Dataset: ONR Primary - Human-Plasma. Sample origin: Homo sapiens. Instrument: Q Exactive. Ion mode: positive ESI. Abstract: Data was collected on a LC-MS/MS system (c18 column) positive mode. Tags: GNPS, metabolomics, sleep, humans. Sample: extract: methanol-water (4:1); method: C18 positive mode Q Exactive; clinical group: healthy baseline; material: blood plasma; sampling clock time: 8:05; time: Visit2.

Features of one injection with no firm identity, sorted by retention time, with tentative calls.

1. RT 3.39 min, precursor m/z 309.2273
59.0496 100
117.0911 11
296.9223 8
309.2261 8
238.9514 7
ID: Likely PPG (5), CC(O)COC(C)COC(C)COC(C)COC(C)CO (C15H32O6, [M+H]+). Likely class: Organooxygen compounds. (p = 0.77).
Peak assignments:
- 309.2261 C15H33O6+ (precursor)
- 117.0911 C6H13O2+ loss of C9H20O4
- 59.0496 C3H7O+
Structure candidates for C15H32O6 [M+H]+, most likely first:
- PPG (5), CC(O)COC(C)COC(C)COC(C)COC(C)CO: 77%
- CC(O)COC(C)COCC(C)OCC(C)OCC(C)O: 9%
- CC(O)COCC(C)OC(C)COCC(C)OC(C)CO: 3%
- not listed: 11%

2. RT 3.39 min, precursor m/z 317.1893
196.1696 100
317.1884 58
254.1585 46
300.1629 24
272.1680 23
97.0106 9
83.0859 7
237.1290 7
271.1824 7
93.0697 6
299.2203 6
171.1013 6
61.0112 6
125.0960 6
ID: Ion C15H29N2O3S+, likely [M+H]+ of C15H28N2O3S; structure open. Likely class: Carboxylic acids and derivatives. (p = 0.75).
Peak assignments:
- 317.1884 C15H29N2O3S+ (precursor)
- 300.1629 C15H26NO3S+ loss of NH3
- 272.1680 C14H26NO2S+ loss of CH3NO
- 196.1696 C12H22NO+ loss of C3H7NO2S
- 171.1013 C9H15O3+ loss of C6H14N2S
- 125.0960 C8H13O+ loss of C7H16N2O2S
- 97.0106 C5H5S+
- 93.0697 C7H9+
- 83.0859 C6H11+
- 61.0112 C2H5S+

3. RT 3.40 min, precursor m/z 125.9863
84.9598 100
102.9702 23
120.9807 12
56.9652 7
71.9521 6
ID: Probably not a sample metabolite as such: calcium adduct ion, CaC3H4NO2+. (p = 0.65)

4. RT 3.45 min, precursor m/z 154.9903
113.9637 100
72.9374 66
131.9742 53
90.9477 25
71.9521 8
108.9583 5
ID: Likely inorganic or metal-containing ion. (p = 0.80)

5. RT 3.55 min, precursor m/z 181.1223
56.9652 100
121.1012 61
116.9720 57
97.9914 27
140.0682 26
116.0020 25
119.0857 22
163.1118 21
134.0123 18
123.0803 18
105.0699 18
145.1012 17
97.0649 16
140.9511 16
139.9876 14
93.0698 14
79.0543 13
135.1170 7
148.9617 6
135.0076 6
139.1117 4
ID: Composition C11H17O2+; not identified further. Another ion of the same compound would help confirm this. Some main peaks are unassigned, so the spectrum may be mixed.

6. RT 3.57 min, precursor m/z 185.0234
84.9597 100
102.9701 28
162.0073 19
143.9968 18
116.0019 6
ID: Probably not a sample metabolite as such: calcium adduct ion, CaC5H9N2O3+. (p = 0.93)

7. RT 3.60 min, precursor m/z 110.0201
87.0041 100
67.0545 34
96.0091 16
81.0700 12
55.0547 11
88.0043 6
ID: Probably not a sample metabolite as such: magnesium adduct ion, MgC2H4N3O+. This scan alone may not settle the call. (p = 0.90)

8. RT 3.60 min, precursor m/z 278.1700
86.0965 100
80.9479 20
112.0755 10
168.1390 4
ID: Low-mass fragments fit 112.0755 C6H10NO+, 86.0965 C5H12N+. Possible markers: 86.0965 (leucine or isoleucine immonium). No confident formula. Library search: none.

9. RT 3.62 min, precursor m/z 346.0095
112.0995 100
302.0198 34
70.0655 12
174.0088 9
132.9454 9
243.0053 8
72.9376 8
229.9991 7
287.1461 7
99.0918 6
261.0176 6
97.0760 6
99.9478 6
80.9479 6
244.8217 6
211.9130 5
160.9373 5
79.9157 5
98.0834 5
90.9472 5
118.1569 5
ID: Neutral losses: CO2 to 302.0198. Low-mass fragments fit 99.0918 C5H11N2+, 97.0760 C5H9N2+, 70.0655 C4H8N+. No confident formula. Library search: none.

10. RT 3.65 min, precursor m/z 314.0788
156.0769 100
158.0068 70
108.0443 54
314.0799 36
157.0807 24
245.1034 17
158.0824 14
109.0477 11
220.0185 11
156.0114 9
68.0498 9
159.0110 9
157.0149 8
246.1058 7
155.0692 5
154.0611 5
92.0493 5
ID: Low-mass fragments fit 156.0769 C6H10N3O2+, 108.0443 C6H6NO+, 68.0498 C4H6N+. No confident formula. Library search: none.

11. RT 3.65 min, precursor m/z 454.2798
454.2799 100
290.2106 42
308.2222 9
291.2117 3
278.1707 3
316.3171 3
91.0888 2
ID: Ion C24H40NO7+, likely [M+H]+ of C24H39NO7; structure open. (p = 0.84).
Peak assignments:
- 454.2799 C24H40NO7+ (precursor)
- 308.2222 C18H30NO3+ loss of C6H10O4
- 290.2106 C18H28NO2+ loss of C6H12O5

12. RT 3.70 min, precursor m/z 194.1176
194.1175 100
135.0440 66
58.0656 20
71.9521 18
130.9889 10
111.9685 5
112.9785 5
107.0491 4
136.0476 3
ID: Ion C11H16NO2+, likely [M]+ of C11H16NO2; structure open. (p = 0.81).
Peak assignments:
- 194.1175 C11H16NO2+ (precursor)
- 135.0440 C8H7O2+ loss of C3H9N
- 107.0491 C7H7O+ loss of C4H9NO
- 58.0656 C3H8N+ loss of C8H8O2
Structure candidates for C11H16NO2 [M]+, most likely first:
- (4-carboxyphenyl)methyl-trimethylazanium, C[N+](C)(C)Cc1ccc(C(=O)O)cc1: 48%
- (3-carboxyphenyl)methyl-trimethylazanium, C[N+](C)(C)Cc1cccc(C(=O)O)c1: 3%
- not listed: 49%

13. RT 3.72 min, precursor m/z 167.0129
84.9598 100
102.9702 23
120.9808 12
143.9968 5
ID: Likely inorganic or metal-containing ion. (p = 0.80)

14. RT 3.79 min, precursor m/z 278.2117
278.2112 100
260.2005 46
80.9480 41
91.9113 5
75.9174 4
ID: Composition C17H28NO2+; not identified further. This scan alone may not settle the call.

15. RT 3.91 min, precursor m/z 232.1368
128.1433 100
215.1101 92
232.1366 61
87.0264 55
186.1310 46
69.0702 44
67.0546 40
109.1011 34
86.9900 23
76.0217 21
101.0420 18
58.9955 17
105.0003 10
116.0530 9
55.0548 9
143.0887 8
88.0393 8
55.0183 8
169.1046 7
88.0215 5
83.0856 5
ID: Likely 2-heptyl-1,3-thiazolidine-4-carboxylic acid, CCCCCCCC1NC(C(=O)O)CS1 (C11H21NO2S, [M+H]+). Likely class: Carboxylic acids and derivatives. (p = 0.71).
Peak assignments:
- 232.1366 C11H22NO2S+ (precursor)
- 215.1101 C11H19O2S+ loss of NH3
- 186.1310 C10H20NS+ loss of CH2O2
- 169.1046 C10H17S+ loss of CH5NO2
- 143.0887 C8H15S+ loss of C3H7NO2
- 128.1433 C8H18N+ loss of C3H4O2S
- 116.0530 C5H10NS+ loss of C6H12O2
- 109.1011 C8H13+ loss of C3H9NO2S
- 105.0003 C3H5O2S+ loss of C8H17N
- 101.0420 C5H9S+ loss of C6H13NO2
- 88.0393 C3H6NO2+ loss of C8H16S
- 88.0215 C3H6NS+ loss of C8H16O2
- 87.0264 C4H7S+ loss of C7H15NO2
- 86.9900 C3H3OS+ loss of C8H19NO
- 83.0856 C6H11+ loss of C5H11NO2S
- 76.0217 C2H6NS+ loss of C9H16O2
- 69.0702 C5H9+ loss of C6H13NO2S
- 67.0546 C5H7+ loss of C6H15NO2S
- 58.9955 C2H3S+ loss of C9H19NO2
- 55.0548 C4H7+ loss of C7H15NO2S
- 55.0183 C3H3O+ loss of C8H19NOS
Structure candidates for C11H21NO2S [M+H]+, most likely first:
- 2-heptyl-1,3-thiazolidine-4-carboxylic acid, CCCCCCCC1NC(C(=O)O)CS1: 71%
- 2-heptan-3-yl-1,3-thiazolidine-4-carboxylic acid, CCCCC(CC)C1NC(C(=O)O)CS1: 3%
- not listed: 26%
